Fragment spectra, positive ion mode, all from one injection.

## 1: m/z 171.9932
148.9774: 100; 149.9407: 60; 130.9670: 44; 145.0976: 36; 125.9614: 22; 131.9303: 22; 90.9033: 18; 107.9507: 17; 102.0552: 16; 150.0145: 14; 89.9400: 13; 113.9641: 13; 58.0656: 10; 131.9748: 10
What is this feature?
Likely inorganic or metal-containing ion. Elutes at 7 s.

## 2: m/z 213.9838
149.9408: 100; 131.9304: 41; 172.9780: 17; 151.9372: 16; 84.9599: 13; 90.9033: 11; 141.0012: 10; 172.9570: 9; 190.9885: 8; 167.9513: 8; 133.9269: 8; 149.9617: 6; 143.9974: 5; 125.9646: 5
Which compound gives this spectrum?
Likely inorganic or metal-containing ion. Elutes at 8 s.

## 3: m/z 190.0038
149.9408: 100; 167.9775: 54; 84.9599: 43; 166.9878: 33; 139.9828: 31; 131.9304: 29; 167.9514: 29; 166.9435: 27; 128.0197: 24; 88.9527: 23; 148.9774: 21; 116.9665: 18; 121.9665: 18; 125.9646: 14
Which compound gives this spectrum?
Likely inorganic or metal-containing ion. Elutes at 9 s.

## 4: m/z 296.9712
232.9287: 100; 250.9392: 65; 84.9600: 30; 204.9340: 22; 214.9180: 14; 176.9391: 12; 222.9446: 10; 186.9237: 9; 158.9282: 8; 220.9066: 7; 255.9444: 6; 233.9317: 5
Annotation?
Likely inorganic or metal-containing ion. Elutes at 12 s.

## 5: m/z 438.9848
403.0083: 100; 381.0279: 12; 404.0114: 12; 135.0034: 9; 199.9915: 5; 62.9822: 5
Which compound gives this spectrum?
Losses from the precursor: HCl to 403.0083. Candidate ion formulas, none certain: C16H13ClNaO9S+ (74% of fragment height). Elutes at 18 s.

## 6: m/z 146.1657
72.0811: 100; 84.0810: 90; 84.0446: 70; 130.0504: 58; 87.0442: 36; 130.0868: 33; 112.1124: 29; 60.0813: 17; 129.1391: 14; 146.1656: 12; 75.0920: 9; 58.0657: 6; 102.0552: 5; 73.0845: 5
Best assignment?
Losses from the precursor: NH3 to 129.1391. Best structure, with high confidence: spermidine, NCCCCNCCCN (C7H19N3, [M+H]+). Some main peaks are unassigned, so the spectrum may be mixed. Elutes at 19 s.

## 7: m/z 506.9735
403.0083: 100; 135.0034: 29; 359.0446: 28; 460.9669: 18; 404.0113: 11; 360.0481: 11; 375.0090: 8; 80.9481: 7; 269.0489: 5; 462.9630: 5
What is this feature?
Losses from the precursor: CH2O2 to 460.9669. Candidate ion formulas, none certain: C18H18BrCl2N2O6+ (77% of fragment height). Elutes at 20 s.

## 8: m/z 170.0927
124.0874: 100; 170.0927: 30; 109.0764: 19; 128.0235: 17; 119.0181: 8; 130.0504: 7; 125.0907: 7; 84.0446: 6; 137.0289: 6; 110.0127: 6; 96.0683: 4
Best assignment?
Losses from the precursor: CH2O2 to 124.0874. [M+H]+ of C7H11N3O2; best candidate, uncertain: 1-Methyl-L-histidine, Cn1cnc(CC(N)C(=O)O)c1. Likely class: Carboxylic acids and derivatives. Elutes at 23 s.
Chance of each structure for C7H11N3O2 [M+H]+: 1-Methyl-L-histidine, Cn1cnc(CC(N)C(=O)O)c1: 0.61; 2-amino-3-(2-methyl-1H-imidazol-5-yl)propanoic acid, Cc1ncc(CC(N)C(=O)O)[nH]1: 0.05; something else: 0.34

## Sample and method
Organism: Mus musculus
Mass spectrometer: Q Exactive
Preparation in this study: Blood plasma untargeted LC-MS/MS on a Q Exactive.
Sample metadata: time: 10 weeks; material: blood plasma
Dataset: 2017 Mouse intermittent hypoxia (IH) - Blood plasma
